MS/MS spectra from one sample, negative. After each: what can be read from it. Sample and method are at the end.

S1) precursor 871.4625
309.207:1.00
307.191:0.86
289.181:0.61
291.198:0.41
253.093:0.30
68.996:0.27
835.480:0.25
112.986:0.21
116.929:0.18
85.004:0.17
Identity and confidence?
No annotation. Energy setting: 27.5.

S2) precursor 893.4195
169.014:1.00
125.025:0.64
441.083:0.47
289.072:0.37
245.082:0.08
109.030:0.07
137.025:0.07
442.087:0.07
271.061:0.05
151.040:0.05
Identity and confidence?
Fragments with one fitting formula: 125.025 C6H5O3-, 109.030 C6H5O2-. Energy setting: 27.5.

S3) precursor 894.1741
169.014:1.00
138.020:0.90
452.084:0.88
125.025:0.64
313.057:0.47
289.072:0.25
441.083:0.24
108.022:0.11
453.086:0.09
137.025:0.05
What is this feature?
Fragments with one fitting formula: 125.025 C6H5O3-. Energy setting: 27.5.

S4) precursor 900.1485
613.048:1.00 [C27H17O17-]
631.059:0.56 [C27H19O18-]
132.030:0.38 [C4H6NO4-]
247.025:0.35 [C12H7O6-]
88.041:0.29 [C3H6NO2-]
123.009:0.26
250.072:0.23 [C12H12NO5-]
273.004:0.19
191.035:0.18 [C10H7O4-]
125.025:0.17 [C6H5O3-]
Identity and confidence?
Ion C39H34NO24-, likely [M-H]- of C39H35NO24; structure open. Energy setting: 27.5.

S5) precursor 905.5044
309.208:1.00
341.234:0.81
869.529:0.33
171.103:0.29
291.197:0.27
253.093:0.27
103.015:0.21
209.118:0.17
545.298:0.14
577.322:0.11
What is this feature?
Neutral losses: HCl to 869.529. Fragments with one fitting formula: 171.103 C9H15O3-. Energy setting: 27.5.

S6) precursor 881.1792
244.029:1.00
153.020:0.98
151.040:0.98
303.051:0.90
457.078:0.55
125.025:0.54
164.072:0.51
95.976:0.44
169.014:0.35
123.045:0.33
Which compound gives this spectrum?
Fragments with one fitting formula: 125.025 C6H5O3-, 123.045 C7H7O2-. Energy setting: 27.5.

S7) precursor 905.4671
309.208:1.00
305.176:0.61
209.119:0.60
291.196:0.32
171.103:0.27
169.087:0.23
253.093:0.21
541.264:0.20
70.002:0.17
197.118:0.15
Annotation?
Fragments with one fitting formula: 171.103 C9H15O3-, 169.087 C9H13O3-. Energy setting: 27.5.

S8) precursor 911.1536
447.057:1.00 [C20H15O12-]
314.007:0.55
298.983:0.36
270.989:0.18
448.061:0.12
313.000:0.08
285.004:0.07
299.989:0.06
315.011:0.05
125.024:0.05 [C6H5O3-]
What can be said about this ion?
Tentative composition C41H35O24-. Class: Tannins. Energy setting: 27.5.

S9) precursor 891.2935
287.150:1.00 [C14H23O6-]
169.014:0.43 [C7H5O5-]
125.025:0.37 [C6H5O3-]
449.203:0.28 [C20H33O11-]
227.129:0.27 [C12H19O4-]
441.083:0.15 [C22H17O10-]
289.072:0.14 [C15H13O6-]
269.139:0.07 [C14H21O5-]
288.154:0.07
225.150:0.05 [C13H21O3-]
What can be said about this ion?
Tentative composition C42H51O21-. Energy setting: 27.5.

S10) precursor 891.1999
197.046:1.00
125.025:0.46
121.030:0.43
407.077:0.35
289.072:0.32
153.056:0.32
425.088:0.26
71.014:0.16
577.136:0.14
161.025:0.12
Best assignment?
Fragments with one fitting formula: 153.056 C8H9O3-, 125.025 C6H5O3-, 71.014 C3H3O2-. Energy setting: 27.5.

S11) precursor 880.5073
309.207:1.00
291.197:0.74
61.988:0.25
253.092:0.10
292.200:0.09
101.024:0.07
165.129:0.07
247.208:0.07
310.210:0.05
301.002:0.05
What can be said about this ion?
Fragments with one fitting formula: 165.129 C11H17O-, 101.024 C4H5O3-. Energy setting: 27.5.

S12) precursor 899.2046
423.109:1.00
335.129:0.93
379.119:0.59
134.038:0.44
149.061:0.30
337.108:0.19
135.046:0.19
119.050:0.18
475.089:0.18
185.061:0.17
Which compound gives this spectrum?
Not annotated. Energy setting: 27.5.

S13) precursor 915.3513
169.014:1.00 [C7H5O5-]
125.025:0.55 [C6H5O3-]
497.167:0.20 [C23H29O12-]
73.030:0.04 [C3H5O2-]
101.024:0.04 [C4H5O3-]
71.014:0.03
170.018:0.03
498.169:0.03
Which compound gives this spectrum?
Tentative composition C42H59O22-. Energy setting: 27.5.

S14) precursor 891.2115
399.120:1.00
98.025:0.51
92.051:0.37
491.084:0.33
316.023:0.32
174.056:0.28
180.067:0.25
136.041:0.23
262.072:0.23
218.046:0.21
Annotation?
Fragments with one fitting formula: 98.025 C4H4NO2-, 92.051 C6H6N-. Energy setting: 27.5.

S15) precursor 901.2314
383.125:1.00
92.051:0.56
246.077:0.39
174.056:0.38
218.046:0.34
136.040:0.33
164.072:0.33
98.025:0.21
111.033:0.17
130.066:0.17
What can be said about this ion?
Fragments with one fitting formula: 130.066 C9H8N-, 98.025 C4H4NO2-, 92.051 C6H6N-. Energy setting: 27.5.

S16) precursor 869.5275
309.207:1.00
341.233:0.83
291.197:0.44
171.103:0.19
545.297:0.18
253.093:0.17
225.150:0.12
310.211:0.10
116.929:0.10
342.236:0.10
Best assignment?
Fragments with one fitting formula: 171.103 C9H15O3-. Energy setting: 27.5.

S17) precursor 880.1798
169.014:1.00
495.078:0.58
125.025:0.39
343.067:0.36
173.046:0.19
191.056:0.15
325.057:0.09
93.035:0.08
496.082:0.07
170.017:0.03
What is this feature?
Fragments with one fitting formula: 125.025 C6H5O3-, 93.035 C6H5O-. Energy setting: 27.5.

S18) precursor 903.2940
501.105:1.00 [C24H21O12-]
284.033:0.65 [C15H8O6-•]
255.030:0.60
227.035:0.44 [C13H7O4-]
285.040:0.27 [C15H9O6-]
502.107:0.14
256.037:0.07
315.182:0.07 [C16H27O6-]
71.014:0.06 [C3H3O2-]
101.024:0.04
Best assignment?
Ion C43H51O21-, likely [M-H-H2O]- of C43H54O22; structure open. Class: Flavonoids. Energy setting: 27.5.

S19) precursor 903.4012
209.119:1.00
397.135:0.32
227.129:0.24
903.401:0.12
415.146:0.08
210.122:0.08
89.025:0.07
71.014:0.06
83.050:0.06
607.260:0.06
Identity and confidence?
Fragments with one fitting formula: 89.025 C3H5O3-, 83.050 C5H7O-, 71.014 C3H3O2-. Energy setting: 27.5.

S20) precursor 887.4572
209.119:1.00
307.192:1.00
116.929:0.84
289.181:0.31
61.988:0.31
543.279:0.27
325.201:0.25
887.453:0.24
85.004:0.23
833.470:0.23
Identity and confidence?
Unassigned. Energy setting: 27.5.

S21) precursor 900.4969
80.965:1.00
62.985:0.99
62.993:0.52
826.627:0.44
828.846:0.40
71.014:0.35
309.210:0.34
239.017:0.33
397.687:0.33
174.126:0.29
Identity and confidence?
Tentative composition C45H74NO17-. Some main peaks are unassigned, so the spectrum may be mixed. Energy setting: 27.5.

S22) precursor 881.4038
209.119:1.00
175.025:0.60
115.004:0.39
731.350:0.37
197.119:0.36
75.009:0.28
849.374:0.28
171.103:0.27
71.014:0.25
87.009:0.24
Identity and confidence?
Fragments with one fitting formula: 171.103 C9H15O3-, 115.004 C4H3O4-, 87.009 C3H3O3-, 75.009 C2H3O3-, 71.014 C3H3O2-. Energy setting: 27.5.

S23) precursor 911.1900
433.078:1.00 [C20H17O11-]
300.028:0.75 [C15H8O7-•]
301.035:0.67 [C15H9O7-]
271.025:0.42
477.104:0.20 [C22H21O12-]
255.030:0.18
299.020:0.14
434.081:0.12
151.004:0.11
315.051:0.08 [C16H11O7-]
What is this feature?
Tentative composition C42H39O23-. Class: Flavonoids. Energy setting: 27.5.

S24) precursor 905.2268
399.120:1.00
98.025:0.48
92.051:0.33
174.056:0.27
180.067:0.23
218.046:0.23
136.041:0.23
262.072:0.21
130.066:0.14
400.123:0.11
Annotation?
Fragments with one fitting formula: 130.066 C9H8N-, 98.025 C4H4NO2-, 92.051 C6H6N-. Energy setting: 27.5.

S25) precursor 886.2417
447.094:1.00 [C21H19O11-]
300.028:0.61 [C15H8O7-•]
301.035:0.49 [C15H9O7-]
271.025:0.34
255.030:0.19
99.045:0.15 [C5H7O2-]
448.097:0.14
151.004:0.13
125.025:0.11 [C6H5O3-]
438.140:0.11 [C20H24NO10-]
Best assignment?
Tentative composition C41H44NO21-. Energy setting: 27.5.

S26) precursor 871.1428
209.030:1.00 [C6H9O8-]
85.030:0.46 [C4H5O2-]
191.020:0.12 [C6H7O7-]
71.014:0.08 [C3H3O2-]
371.061:0.07
133.014:0.05 [C4H5O5-]
89.024:0.04
210.034:0.03
147.030:0.03
135.045:0.03
Identity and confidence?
Tentative composition C35H35O26-. Energy setting: 27.5.

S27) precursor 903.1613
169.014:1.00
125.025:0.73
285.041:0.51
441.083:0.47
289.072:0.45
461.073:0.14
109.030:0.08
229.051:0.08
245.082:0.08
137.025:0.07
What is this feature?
Fragments with one fitting formula: 125.025 C6H5O3-, 109.030 C6H5O2-. Energy setting: 27.5.

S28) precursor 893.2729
475.088:1.00 [C22H19O12-]
300.028:0.68 [C15H8O7-•]
301.035:0.50 [C15H9O7-]
271.025:0.37
255.030:0.20
476.092:0.13
151.004:0.11
243.030:0.08 [C13H7O5-]
178.999:0.05
302.039:0.04
Best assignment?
Tentative composition C41H49O22-. Energy setting: 27.5.

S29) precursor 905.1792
463.089:1.00 [C21H19O12-]
300.028:0.79 [C15H8O7-•]
169.014:0.76 [C7H5O5-]
125.025:0.57 [C6H5O3-]
271.025:0.39
301.035:0.34 [C15H9O7-]
289.072:0.30 [C15H13O6-]
441.083:0.30 [C22H17O10-]
255.030:0.18
464.092:0.11
Annotation?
Tentative composition C43H37O22-. Energy setting: 27.5.

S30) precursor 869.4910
307.192:1.00 [C18H27O4-]
209.118:0.72 [C12H17O3-]
171.103:0.41 [C9H15O3-]
325.202:0.32 [C18H29O5-]
153.092:0.23 [C9H13O2-]
543.280:0.21 [C27H43O11-]
289.181:0.19 [C18H25O3-]
61.988:0.12
253.094:0.12 [C9H17O8-]
125.097:0.10 [C8H13O-]
Annotation?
Tentative composition C45H73O16-. Energy setting: 27.5.

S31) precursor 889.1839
125.025:1.00 [C6H5O3-]
763.153:0.85 [C37H31O18- (loss of C6H6O3)]
449.088:0.66 [C24H17O9-]
161.025:0.54 [C9H5O3-]
175.040:0.26 [C10H7O3-]
269.046:0.26 [C15H9O5-]
165.019:0.24 [C8H5O4-]
177.019:0.23 [C9H5O4-]
889.187:0.20 [precursor]
287.057:0.19 [C15H11O6-]
Identity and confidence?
Tentative composition C43H37O21-. Energy setting: 27.5.

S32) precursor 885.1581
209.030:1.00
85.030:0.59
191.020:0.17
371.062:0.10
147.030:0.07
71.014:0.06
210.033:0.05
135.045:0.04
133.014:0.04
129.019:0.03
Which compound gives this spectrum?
Fragments with one fitting formula: 147.030 C5H7O5-, 85.030 C4H5O2-, 71.014 C3H3O2-. Energy setting: 27.5.

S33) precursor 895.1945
313.072:1.00 [C17H13O6-]
285.041:0.46 [C15H9O6-]
433.115:0.46 [C21H21O10-]
119.050:0.35 [C8H7O-]
300.028:0.32 [C15H8O7-•]
193.014:0.27 [C9H5O5-]
343.082:0.24 [C18H15O7-]
433.072:0.21
461.074:0.17 [C21H17O12-]
151.004:0.15
Which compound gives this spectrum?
Tentative composition C42H39O22-. Class: Flavonoids. Energy setting: 27.5.

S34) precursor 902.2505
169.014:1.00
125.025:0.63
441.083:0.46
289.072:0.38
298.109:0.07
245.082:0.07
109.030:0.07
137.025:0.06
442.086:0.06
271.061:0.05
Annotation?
Fragments with one fitting formula: 125.025 C6H5O3-, 109.030 C6H5O2-. Energy setting: 27.5.

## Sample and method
Organism listed for the study: Persicaria chinensis
Instrument: Q Exactive
Study: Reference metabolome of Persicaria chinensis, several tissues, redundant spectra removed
